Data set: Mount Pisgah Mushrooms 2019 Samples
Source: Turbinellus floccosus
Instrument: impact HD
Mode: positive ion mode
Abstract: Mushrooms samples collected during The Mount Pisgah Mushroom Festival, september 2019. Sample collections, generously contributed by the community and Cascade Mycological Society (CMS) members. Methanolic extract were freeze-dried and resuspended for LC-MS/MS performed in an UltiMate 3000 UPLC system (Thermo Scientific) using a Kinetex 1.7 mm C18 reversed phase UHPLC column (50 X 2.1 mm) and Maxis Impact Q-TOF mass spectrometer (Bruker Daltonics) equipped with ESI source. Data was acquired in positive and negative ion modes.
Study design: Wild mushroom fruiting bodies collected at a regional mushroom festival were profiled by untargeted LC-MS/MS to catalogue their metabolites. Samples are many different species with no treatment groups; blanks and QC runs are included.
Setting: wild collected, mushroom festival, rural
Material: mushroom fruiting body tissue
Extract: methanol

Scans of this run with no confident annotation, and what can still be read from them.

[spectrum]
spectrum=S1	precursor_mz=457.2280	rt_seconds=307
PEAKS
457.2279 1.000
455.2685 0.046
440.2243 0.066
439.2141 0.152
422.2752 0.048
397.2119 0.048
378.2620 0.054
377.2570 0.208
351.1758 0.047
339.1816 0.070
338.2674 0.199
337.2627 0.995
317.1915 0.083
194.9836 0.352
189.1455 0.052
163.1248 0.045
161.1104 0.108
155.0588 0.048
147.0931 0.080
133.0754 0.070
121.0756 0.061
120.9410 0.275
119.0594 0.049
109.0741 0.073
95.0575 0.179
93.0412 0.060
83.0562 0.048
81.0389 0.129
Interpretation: By mass alone: 133.0754 C8H9N2+, 121.0756 C7H9N2+.

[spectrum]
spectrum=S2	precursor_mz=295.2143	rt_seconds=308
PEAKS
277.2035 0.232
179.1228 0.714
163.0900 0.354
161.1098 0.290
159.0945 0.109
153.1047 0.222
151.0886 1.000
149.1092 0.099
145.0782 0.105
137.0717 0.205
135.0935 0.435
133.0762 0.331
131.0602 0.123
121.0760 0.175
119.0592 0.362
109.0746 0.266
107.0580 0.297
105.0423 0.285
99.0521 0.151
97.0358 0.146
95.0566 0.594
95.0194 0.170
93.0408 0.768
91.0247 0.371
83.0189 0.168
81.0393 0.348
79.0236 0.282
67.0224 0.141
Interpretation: Mass differences fit H2O to 277.2035. By mass alone: 133.0762 C8H9N2+, 131.0602 C8H7N2+, 121.0760 C7H9N2+.

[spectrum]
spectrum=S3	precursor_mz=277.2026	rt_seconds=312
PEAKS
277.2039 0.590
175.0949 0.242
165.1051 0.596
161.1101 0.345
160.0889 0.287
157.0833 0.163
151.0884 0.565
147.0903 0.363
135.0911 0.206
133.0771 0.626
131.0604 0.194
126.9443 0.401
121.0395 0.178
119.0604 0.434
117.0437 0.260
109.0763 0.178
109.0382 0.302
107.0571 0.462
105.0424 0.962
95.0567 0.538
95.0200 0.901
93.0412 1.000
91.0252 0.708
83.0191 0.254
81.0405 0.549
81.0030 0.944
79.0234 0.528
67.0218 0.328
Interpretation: By mass alone: 135.0911 C8H11N2+, 131.0604 C8H7N2+, 119.0604 C7H7N2+, 109.0763 C6H9N2+.

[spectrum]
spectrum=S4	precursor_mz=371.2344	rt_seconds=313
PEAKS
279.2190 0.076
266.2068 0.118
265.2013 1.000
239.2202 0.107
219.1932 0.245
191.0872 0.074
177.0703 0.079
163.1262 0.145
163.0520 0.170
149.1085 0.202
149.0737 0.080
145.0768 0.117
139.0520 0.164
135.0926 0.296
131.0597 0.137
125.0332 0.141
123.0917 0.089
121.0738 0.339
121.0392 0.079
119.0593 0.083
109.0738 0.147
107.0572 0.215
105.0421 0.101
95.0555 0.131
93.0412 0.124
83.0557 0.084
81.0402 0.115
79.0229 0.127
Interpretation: By mass alone: 131.0597 C8H7N2+, 123.0917 C7H11N2+.

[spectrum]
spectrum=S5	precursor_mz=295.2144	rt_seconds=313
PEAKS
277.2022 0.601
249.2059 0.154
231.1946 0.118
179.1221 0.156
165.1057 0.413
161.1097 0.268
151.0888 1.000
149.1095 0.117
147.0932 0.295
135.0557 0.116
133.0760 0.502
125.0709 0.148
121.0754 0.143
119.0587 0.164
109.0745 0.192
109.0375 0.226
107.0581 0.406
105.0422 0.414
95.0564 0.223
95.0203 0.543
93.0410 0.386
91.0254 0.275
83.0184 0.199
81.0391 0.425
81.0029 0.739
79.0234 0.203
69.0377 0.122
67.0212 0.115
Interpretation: Mass differences fit H2O to 277.2022. By mass alone: 133.0760 C8H9N2+, 125.0709 C6H9N2O+, 121.0754 C7H9N2+.

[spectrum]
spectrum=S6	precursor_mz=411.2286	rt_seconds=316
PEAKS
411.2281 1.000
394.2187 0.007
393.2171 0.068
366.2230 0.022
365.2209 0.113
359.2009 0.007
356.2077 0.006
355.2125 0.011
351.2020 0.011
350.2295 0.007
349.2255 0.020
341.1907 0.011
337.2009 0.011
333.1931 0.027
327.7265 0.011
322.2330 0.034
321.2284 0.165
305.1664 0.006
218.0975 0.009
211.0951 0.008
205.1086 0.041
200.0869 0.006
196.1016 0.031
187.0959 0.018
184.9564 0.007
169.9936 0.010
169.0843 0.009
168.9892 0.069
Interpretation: Mass differences fit H2O to 393.2171, CH2O2 to 365.2209.

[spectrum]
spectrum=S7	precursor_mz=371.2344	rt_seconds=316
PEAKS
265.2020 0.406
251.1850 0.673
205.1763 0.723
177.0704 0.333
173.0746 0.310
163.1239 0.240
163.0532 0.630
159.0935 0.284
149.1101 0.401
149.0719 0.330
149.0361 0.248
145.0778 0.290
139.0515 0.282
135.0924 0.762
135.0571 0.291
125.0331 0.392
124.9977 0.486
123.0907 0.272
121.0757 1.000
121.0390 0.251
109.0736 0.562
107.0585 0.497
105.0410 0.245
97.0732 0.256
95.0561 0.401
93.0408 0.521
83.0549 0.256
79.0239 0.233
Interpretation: By mass alone: 121.0757 C7H9N2+.

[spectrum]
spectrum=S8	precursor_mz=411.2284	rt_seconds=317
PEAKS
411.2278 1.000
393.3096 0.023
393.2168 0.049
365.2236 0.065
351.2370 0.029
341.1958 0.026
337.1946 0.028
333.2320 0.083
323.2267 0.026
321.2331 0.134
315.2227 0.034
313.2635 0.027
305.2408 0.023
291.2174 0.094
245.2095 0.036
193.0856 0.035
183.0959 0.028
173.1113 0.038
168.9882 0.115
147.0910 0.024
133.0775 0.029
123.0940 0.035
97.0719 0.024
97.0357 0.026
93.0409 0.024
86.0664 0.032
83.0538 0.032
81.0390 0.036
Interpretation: Mass differences fit H2O to 393.2168, CH2O2 to 365.2236. By mass alone: 147.0910 C9H11N2+.

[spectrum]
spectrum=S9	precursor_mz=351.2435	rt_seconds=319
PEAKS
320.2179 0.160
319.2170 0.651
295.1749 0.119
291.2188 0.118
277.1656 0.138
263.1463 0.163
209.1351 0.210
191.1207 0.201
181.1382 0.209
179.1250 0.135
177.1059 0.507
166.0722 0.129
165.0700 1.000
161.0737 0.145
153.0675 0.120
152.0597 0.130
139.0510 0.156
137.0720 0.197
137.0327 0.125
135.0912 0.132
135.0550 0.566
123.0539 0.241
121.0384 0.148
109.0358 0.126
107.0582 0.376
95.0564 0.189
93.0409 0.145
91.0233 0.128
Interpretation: Best ion formula, uncertain: C23H31N2O+. A better scan would help confirm this. Much of the strong signal is not assigned to this ion.

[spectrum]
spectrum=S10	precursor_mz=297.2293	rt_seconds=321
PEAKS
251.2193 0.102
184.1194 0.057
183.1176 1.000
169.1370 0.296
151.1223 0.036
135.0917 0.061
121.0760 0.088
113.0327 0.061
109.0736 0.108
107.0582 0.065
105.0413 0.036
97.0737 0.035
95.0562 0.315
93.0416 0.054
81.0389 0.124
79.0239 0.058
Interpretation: By mass alone: 135.0917 C8H11N2+, 121.0760 C7H9N2+.

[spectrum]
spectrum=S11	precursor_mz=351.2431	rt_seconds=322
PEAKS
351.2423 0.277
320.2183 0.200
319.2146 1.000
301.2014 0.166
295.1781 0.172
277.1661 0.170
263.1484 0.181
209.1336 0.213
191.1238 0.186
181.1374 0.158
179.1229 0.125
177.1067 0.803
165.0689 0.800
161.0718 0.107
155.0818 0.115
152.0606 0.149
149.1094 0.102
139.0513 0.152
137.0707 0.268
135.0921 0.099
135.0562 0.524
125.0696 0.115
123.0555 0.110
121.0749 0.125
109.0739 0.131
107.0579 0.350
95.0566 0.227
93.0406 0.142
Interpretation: Best ion formula, uncertain: C23H31N2O+. A better scan would help confirm this.

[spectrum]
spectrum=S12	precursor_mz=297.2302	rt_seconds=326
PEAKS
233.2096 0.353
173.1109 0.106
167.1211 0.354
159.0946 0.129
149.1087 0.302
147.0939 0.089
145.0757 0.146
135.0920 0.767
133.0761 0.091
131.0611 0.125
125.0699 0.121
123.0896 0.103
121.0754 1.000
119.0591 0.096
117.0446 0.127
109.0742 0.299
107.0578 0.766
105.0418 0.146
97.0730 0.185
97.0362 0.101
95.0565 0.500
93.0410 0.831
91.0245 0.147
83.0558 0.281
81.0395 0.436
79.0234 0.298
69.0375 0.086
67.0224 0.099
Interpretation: By mass alone: 135.0920 C8H11N2+, 133.0761 C8H9N2+, 121.0754 C7H9N2+.

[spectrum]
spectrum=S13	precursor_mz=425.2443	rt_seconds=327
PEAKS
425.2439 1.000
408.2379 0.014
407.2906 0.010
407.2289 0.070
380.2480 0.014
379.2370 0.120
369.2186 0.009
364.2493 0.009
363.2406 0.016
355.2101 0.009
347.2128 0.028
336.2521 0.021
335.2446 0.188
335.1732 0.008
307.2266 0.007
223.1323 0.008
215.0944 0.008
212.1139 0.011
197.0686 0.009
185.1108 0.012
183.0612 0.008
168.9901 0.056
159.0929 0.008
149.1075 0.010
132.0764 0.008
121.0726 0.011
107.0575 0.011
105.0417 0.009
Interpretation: Peaks explained: 379.2370 C24H31N2O2+, 347.2128 C23H27N2O+. Best ion formula, uncertain: C25H33N2O4+.

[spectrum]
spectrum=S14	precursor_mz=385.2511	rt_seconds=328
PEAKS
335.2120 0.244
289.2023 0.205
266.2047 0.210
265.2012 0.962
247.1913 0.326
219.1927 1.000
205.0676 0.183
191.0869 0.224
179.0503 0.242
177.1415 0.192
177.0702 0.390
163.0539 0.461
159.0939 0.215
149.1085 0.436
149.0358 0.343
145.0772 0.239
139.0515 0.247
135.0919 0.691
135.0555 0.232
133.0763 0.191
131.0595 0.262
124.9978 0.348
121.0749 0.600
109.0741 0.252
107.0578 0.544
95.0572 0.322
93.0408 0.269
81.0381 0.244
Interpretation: By mass alone: 135.0919 C8H11N2+, 133.0763 C8H9N2+, 131.0595 C8H7N2+.

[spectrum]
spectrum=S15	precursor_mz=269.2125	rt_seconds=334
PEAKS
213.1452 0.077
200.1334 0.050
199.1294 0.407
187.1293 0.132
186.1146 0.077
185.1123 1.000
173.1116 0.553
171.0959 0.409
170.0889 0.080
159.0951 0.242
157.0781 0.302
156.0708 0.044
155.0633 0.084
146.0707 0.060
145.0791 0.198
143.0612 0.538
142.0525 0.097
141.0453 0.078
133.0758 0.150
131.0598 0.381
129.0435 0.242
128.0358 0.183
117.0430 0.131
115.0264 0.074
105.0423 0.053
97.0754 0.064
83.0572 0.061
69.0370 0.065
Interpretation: No confident match or formula.

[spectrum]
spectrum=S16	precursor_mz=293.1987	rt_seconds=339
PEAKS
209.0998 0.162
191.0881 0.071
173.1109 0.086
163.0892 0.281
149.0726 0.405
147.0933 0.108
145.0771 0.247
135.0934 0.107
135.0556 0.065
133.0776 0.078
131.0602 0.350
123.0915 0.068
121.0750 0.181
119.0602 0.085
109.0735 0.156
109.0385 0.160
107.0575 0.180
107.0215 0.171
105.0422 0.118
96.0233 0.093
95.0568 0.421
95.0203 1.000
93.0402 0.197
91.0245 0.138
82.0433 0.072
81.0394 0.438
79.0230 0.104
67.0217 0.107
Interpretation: By mass alone: 131.0602 C8H7N2+, 123.0915 C7H11N2+, 119.0602 C7H7N2+.

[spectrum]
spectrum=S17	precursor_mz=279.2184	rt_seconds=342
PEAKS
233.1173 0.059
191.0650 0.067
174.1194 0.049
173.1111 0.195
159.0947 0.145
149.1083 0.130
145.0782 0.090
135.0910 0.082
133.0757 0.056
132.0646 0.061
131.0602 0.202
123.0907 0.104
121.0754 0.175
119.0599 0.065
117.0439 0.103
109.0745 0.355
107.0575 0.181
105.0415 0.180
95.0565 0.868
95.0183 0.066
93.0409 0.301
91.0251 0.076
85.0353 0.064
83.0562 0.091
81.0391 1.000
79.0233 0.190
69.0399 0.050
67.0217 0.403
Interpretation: By mass alone: 135.0910 C8H11N2+, 133.0757 C8H9N2+, 121.0754 C7H9N2+, 119.0599 C7H7N2+.

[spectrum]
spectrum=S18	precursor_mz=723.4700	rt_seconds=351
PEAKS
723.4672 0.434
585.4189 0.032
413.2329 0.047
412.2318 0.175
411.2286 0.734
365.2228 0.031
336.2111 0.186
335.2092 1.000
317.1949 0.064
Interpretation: Tentative formulas, best first: C41H63N4O7+ (score 0.09, explains 88%).

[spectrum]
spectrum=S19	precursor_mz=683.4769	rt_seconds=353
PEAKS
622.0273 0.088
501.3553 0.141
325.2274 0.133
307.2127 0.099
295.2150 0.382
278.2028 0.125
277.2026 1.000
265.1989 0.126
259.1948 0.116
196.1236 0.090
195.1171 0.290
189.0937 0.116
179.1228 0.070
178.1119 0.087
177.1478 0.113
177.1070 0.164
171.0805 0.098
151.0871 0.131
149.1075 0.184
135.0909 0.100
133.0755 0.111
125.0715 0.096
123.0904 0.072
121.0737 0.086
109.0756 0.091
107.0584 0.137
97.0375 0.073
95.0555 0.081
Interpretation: By mass alone: 151.0871 C8H11N2O+, 149.1075 C9H13N2+, 135.0909 C8H11N2+, 133.0755 C8H9N2+, 125.0715 C6H9N2O+.
